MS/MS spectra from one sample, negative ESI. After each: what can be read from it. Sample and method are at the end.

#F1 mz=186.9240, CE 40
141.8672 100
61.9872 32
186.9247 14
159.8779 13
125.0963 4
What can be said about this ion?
Reads as inorganic or metal-containing ion. Elutes at 363 s.

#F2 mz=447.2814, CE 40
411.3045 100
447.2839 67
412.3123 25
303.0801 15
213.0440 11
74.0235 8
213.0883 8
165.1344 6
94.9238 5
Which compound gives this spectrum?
Ranked ion formulas (unconfirmed): C31H40Cl- 0.32. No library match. Elutes at 364 s.

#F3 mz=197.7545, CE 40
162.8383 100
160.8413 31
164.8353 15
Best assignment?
Reads as inorganic or metal-containing ion. The spectrum may be mixed. Elutes at 370 s.

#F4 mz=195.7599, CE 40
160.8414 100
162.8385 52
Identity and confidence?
Reads as inorganic or metal-containing ion. The spectrum may be mixed. Elutes at 368 s.

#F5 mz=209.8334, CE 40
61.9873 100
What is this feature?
Reads as inorganic or metal-containing ion. This scan alone may not settle the call. The spectrum may be mixed. Elutes at 359 s.

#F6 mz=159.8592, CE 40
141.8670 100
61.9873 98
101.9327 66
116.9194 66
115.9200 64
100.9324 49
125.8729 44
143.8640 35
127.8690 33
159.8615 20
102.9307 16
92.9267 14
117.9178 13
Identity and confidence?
Reads as inorganic or metal-containing ion. The spectrum may be mixed. Elutes at 367 s.

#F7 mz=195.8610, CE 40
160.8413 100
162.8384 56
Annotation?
Reads as inorganic or metal-containing ion. The spectrum may be mixed. Elutes at 368 s.

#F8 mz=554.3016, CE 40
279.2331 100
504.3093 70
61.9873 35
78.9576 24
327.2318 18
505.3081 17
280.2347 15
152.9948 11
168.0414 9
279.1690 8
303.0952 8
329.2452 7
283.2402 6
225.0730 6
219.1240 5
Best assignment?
Tentative composition C26H50ClNO7P-. This scan alone may not settle the call. Elutes at 376 s.

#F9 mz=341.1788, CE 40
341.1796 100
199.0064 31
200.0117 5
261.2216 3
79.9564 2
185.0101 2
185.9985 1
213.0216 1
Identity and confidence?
Ranked ion formulas (unconfirmed): C18H29O4S- 0.59. The first would be C18H30O4S as [M-H]-. Assuming C18H29O4S-: peaks explained: 261.2216 C18H29O-, 199.0064 C8H7O4S-. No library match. Elutes at 377 s.

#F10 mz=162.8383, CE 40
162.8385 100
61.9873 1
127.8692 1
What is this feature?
Reads as inorganic or metal-containing ion. This scan alone may not settle the call. Elutes at 367 s.

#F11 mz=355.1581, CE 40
355.1578 100 C18H27O5S- precursor
199.0060 24 C8H7O4S-
183.0109 22 C8H7O3S-
297.1133 6 C15H21O4S- (loss of C3H6O)
303.0821 4
200.0131 3 C8H8O4S-•
184.0160 3
170.0041 3 C7H6O3S-•
275.1932 2
58.8878 2
Which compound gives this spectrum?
Tentative composition C18H27O5S-. Elutes at 361 s.
Candidates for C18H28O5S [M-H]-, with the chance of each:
  6-(4-sulfophenyl)dodecanoic acid, CCCCCCC(CCCCC(=O)O)c1ccc(S(=O)(=O)O)cc1 (13%)
  5-(4-sulfophenyl)dodecanoic acid, CCCCCCCC(CCCC(=O)O)c1ccc(S(=O)(=O)O)cc1 (9%)
  CCC(CCCCCCCCC(=O)O)c1ccc(S(=O)(=O)O)cc1 (in silico) (5%)
  7-(4-sulfophenyl)dodecanoic acid, CCCCCC(CCCCCC(=O)O)c1ccc(S(=O)(=O)O)cc1 (5%)
  none of these (68%)

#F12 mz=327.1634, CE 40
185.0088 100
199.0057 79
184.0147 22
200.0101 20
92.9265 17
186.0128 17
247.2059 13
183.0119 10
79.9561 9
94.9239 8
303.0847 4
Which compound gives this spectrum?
Tentative composition C17H27O4S-. This scan alone may not settle the call. The spectrum may be mixed. Elutes at 376 s.

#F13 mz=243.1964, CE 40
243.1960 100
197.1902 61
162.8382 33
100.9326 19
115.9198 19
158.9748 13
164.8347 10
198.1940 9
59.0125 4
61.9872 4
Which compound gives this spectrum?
The ion is C14H27O3-. Elutes at 376 s.

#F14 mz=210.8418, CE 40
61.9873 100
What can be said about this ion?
Reads as inorganic or metal-containing ion. The spectrum may be mixed. Elutes at 363 s.

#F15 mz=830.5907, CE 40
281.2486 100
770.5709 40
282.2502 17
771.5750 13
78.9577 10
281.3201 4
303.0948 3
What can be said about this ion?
Likely formula C44H84NO8P ([M+HCOO]-, ion C45H85NO10P-). Elutes at 369 s.

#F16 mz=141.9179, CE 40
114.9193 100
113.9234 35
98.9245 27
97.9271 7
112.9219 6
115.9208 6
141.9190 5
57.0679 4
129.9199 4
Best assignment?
Reads as inorganic or metal-containing ion. Elutes at 359 s.

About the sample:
Organism: Homo sapiens
Acquired on: Thermo Orbitrap Exploris 120
Method: negative ion mode, C18
Material: whole blood
Run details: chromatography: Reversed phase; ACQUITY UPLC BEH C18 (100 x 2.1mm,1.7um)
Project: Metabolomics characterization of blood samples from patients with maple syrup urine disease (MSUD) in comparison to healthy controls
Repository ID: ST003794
